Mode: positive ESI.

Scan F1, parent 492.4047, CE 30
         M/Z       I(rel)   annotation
     59.0602          177
     88.1120          346    C5H14N+
    102.1272         1000    C6H16N+
    145.9072          151
    223.7975          137
    300.0298          140
Assignment: Best ion formula, uncertain: C30H54NO4+. (p = 0.65) The spectrum may be mixed. RT = 16.3 min

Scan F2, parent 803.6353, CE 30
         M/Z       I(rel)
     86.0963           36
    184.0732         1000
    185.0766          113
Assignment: Likely the lipid PC 37:1 (C45H88NO8P, [M+H]+). What was isolated is the M+1 isotope of that ion. (p = 0.78). RT = 16.3 min

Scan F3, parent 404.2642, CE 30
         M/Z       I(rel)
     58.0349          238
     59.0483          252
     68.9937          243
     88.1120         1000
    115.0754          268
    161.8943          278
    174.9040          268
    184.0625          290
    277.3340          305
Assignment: Low-mass fragments fit 115.0754 C6H11O2+, 88.1120 C5H14N+. RT = 16.4 min

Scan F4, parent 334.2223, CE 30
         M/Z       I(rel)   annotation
     73.9517          502
     97.0646         1000     C6H9O+
    101.0594          772    C5H9O2+
    111.0804          430    C7H11O+
    113.0594          696    C6H9O2+
    115.0755          387   C6H11O2+
    131.0708          417   C6H11O3+
    292.0319          407
    310.2909          423
    332.1426          412
Assignment: C16H32NO6+; most likely C16H28O6 as [M+NH4]+. No structure assigned. (p = 0.72) The spectrum may be mixed. RT = 16.4 min

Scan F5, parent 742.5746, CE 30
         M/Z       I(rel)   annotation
     83.0859          515     C6H11+
     94.0539          377
     95.0849          413     C7H11+
    225.1712          429
    337.2736         1000  C21H37O3+
    339.2878          493  C21H39O3+
    351.2908          496  C25H37N+•
    454.1912          422
    682.8278          470
    697.5362          527
    699.5233          647
Assignment: Tentatively the lipid PE 37:1 (C42H82NO8P, [M+H-H2O]+). (p = 0.69). RT = 16.4 min

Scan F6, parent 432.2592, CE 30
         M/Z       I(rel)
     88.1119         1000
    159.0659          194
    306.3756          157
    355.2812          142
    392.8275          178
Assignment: Low-mass fragments fit 159.0659 C8H7N4+, 88.1119 C5H14N+. The spectrum may be mixed. RT = 16.4 min

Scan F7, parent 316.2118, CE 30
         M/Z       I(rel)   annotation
     60.9569          721
     88.1124          813    C5H14N+
    102.0907          778   C5H12NO+
    216.1230          604 C10H18NO4+
    316.2127         1000 C16H30NO5+ (precursor)
Assignment: Best ion formula, uncertain: C16H30NO5+. (p = 0.89). RT = 16.4 min

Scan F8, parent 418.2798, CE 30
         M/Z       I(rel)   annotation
     68.9486          457
     88.1123         1000    C5H14N+
    102.1283          555    C6H16N+
    142.0519          448
    334.8928          443
Assignment: Best ion formula, uncertain: C21H40NO7+. A better scan would help confirm this. (p = 0.89) The spectrum may be mixed. RT = 16.4 min

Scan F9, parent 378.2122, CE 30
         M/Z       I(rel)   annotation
     88.1118          869    C5H14N+
     97.0643         1000     C6H9O+
     99.0439          799    C5H7O2+
    101.0598          714    C5H9O2+
Assignment: Best ion formula, uncertain: C17H32NO8+. (p = 0.64). RT = 16.4 min

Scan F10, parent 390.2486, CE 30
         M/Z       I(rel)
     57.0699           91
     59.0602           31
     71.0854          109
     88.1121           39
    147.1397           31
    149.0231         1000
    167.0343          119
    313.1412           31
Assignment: Low-mass fragments fit 71.0854 C5H11+, 57.0699 C4H9+. RT = 16.4 min

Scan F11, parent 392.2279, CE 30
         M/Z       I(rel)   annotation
     57.0699          107      C4H9+
     71.0855          161     C5H11+
     88.1121           75
     97.0647           54     C6H9O+
    113.0597           45    C6H9O2+
    149.0232         1000    C8H5O3+
    150.0266          347
    167.0349           92
    168.0373           54
Assignment: Best ion formula, uncertain: C18H34NO8+. This spectrum alone may not be enough to confirm it. (p = 0.73) The spectrum may be mixed. RT = 16.4 min

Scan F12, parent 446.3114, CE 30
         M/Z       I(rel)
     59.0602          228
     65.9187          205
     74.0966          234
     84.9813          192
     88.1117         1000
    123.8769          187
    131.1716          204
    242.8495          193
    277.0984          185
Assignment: Low-mass fragments fit 88.1117 C5H14N+, 74.0966 C4H12N+, 59.0602 C2H7N2+. Candidate ion formulas, none certain: C23H44NO7+ (32% of fragment height). The spectrum may be mixed. RT = 16.4 min

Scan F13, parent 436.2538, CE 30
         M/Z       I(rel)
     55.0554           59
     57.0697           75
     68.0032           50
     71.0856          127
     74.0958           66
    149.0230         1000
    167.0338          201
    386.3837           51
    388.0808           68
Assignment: Low-mass fragments fit 71.0856 C5H11+, 57.0697 C4H9+. The spectrum may be mixed. RT = 16.4 min

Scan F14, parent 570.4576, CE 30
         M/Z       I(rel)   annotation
     71.0855          286     C5H11+
     81.0699          174      C6H9+
     85.1012          204     C6H13+
     88.1120          160
     89.0595         1000    C4H9O2+
     95.0855          496     C7H11+
    121.1005          204     C9H13+
    133.0856          838   C6H13O3+
    135.1167          243    C10H15+
    138.8867          135
    177.1121          364   C8H17O4+
    225.2209          239   C15H29O+
    358.4203          143
    371.2291          386
    424.1628          155
Assignment: C29H64NO9+; most likely C29H60O9 as [M+NH4]+. No structure assigned. A better scan would help confirm this. (p = 0.88). RT = 16.4 min.
Possible structures for C29H60O9 [M+NH4]+ (probability): 0.19 CCCCCCCCCCCCCOCCOCCOCCOCCOCCOCCOCCOCCO; 0.08 CCCCCCCCCCCC(C)OCCOCCOCCOCCOCCOCCOCCOCCO; 0.04 CCCCCCCCCCOCCOCCOCCOCCOCCOCCOCCOCCOC(C)C; 0.03 CC(C)CCCCCCCCCCOCCOCCOCCOCCOCCOCCOCCOCCO; 0.66 other

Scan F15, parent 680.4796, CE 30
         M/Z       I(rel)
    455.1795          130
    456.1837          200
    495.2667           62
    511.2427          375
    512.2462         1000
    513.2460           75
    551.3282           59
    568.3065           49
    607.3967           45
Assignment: Best ion formula, uncertain: C42H67NO4P+. A better scan would help confirm this. Some main peaks are unassigned, so the spectrum may be mixed. The spectrum may be mixed. RT = 16.4 min

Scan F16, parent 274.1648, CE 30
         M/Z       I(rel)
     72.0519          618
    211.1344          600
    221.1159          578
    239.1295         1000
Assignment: Best ion formula, uncertain: C13H24NO5+. The spectrum may be mixed. RT = 16.4 min

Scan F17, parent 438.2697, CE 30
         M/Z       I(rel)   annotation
     89.0598          887    C4H9O2+
    127.1177          367
    133.0860         1000   C6H13O3+
    239.1499          734
    377.3636          314
Assignment: Best ion formula, uncertain: C20H40NO9+. This spectrum alone may not be enough to confirm it. (p = 0.76) The spectrum may be mixed. RT = 16.4 min

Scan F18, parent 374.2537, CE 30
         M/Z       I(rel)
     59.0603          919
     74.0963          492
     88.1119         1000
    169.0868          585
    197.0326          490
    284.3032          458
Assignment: Best ion formula, uncertain: C19H36NO6+. A better scan would help confirm this. The spectrum may be mixed. RT = 16.4 min

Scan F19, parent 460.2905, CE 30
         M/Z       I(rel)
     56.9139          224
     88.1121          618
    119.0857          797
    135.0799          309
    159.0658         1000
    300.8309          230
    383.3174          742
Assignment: Low-mass fragments fit 135.0799 C9H11O+, 119.0857 C9H11+, 88.1121 C5H14N+. The spectrum may be mixed. RT = 16.4 min

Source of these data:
Source: Caenorhabditis elegans
Instrument: Thermo Orbitrap ID-X Tribrid
This injection: genotype: osm-8(dr170) mutant; method: positive mode lipidomics, C18; medium: NGM plates with OP50, 51 mM NaCl; material: whole worms (day 1 adults); time: day 1 adult; chromatography: Reversed phase; Thermo Accucore Vanquish C18+ UHPLC (100 x 2.1mm, 1.5um)
Study: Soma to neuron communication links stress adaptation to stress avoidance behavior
